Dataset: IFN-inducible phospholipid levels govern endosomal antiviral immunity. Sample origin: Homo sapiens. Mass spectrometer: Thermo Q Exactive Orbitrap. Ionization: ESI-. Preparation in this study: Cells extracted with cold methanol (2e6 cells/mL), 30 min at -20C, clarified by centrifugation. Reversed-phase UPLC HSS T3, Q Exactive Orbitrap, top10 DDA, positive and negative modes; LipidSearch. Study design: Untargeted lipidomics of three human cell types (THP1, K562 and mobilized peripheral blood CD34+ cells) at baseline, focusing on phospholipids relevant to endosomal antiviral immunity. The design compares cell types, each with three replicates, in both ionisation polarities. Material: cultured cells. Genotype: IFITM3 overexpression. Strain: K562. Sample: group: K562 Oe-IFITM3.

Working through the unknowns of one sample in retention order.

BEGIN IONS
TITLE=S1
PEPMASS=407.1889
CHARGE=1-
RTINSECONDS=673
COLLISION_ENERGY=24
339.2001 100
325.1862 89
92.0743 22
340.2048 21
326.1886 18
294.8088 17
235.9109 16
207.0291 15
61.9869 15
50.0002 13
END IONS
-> Ion formula probably C20H32NaO5S-. This ion alone may not settle the call. Confidence 0.69.
Peak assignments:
- 325.1862 C18H29O3S- loss of C2H3NaO2

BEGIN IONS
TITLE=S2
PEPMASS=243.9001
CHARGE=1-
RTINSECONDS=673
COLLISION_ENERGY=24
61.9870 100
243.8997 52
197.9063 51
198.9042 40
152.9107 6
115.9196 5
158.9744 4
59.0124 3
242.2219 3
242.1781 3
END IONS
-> Likely inorganic or metal-containing ion. Confidence 0.80.

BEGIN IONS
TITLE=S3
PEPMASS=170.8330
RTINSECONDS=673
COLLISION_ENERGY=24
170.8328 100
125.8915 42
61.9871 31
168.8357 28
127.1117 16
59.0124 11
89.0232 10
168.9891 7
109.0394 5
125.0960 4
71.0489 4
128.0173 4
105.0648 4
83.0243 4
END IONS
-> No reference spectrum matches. Formula: undetermined. The spectrum may be mixed.

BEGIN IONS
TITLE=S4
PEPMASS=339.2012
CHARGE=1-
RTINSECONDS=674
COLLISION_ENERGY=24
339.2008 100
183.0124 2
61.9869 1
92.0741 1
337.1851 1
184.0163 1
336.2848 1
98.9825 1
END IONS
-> Ion formula probably C19H31O3S-.

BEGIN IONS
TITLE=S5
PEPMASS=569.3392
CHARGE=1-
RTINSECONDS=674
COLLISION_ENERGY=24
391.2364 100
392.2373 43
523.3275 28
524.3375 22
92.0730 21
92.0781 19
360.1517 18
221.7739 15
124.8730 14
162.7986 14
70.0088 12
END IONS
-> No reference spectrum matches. Tentative formulas, best first: C36H45N2O4- 0.08.

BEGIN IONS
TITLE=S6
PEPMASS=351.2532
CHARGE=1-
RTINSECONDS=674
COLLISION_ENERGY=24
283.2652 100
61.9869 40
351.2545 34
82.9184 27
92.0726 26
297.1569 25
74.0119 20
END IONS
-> Ion formula probably C19H36NaO4-. This ion alone may not settle the call. Some main peaks are unassigned, so the spectrum may be mixed.

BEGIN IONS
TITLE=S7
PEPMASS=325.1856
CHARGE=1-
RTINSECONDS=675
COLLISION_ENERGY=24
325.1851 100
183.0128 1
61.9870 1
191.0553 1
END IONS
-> Ion formula C18H29O3S-; adduct and structure open. A better scan would help confirm this.

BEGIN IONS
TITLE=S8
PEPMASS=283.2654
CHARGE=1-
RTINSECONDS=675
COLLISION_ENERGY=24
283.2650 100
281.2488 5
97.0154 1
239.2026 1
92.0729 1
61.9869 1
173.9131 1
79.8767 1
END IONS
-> Ion formula C18H35O2-; adduct and structure open.

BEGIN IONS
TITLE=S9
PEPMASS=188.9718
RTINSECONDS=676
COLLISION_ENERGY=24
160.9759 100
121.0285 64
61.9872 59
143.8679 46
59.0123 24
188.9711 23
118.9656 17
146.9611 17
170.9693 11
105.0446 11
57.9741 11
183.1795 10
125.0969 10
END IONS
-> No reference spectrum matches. Formula: undetermined. Losses from the precursor: CO to 160.9759, C2H2O to 146.9611.

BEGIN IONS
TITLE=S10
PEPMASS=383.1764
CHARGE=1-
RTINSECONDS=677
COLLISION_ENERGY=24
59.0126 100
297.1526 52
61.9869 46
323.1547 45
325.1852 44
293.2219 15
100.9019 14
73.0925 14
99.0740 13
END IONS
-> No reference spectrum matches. Formula: undetermined. Losses from the precursor: C2H4O2 to 323.1547.

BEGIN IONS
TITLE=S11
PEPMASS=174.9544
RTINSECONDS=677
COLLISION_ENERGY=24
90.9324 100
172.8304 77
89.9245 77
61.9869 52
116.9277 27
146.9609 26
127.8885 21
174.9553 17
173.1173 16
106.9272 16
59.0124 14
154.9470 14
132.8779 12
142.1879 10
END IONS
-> Likely inorganic or metal-containing ion. Confidence 0.80.

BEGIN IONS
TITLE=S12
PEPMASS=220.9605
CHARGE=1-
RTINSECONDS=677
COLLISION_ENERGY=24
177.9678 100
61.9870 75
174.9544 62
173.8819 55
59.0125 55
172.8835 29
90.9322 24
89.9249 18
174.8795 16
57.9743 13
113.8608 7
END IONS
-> Likely inorganic or metal-containing ion. Confidence 0.80.

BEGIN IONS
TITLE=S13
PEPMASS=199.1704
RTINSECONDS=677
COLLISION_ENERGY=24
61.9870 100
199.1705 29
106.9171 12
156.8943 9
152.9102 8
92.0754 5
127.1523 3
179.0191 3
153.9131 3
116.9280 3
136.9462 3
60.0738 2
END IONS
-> Likely inorganic or metal-containing ion. Confidence 0.80. The spectrum may be mixed.

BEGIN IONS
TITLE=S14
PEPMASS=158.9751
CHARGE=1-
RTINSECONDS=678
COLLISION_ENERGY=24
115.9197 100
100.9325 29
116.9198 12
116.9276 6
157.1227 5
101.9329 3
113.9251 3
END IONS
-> Likely inorganic or metal-containing ion. Confidence 0.80.

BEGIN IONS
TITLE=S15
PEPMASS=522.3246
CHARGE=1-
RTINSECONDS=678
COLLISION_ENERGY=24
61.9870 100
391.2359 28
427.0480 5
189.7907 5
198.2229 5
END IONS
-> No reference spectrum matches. Tentative formulas, best first: C32H44NO5- 0.24; C25H48NO10- 0.22.

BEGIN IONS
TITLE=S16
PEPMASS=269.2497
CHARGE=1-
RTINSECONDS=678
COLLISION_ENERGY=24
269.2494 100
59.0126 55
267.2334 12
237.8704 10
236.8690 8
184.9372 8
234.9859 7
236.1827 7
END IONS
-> Ion C17H33O2-, likely [M-H]- of C17H34O2; structure open. Confidence 0.79. The spectrum may be mixed.
Ranked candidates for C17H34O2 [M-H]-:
- 17-hydroxyheptadecanal, O=CCCCCCCCCCCCCCCCCO, p=10%
- other, p=90%
Peak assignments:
- 59.0126 C2H3O2-
- 269.2494 precursor
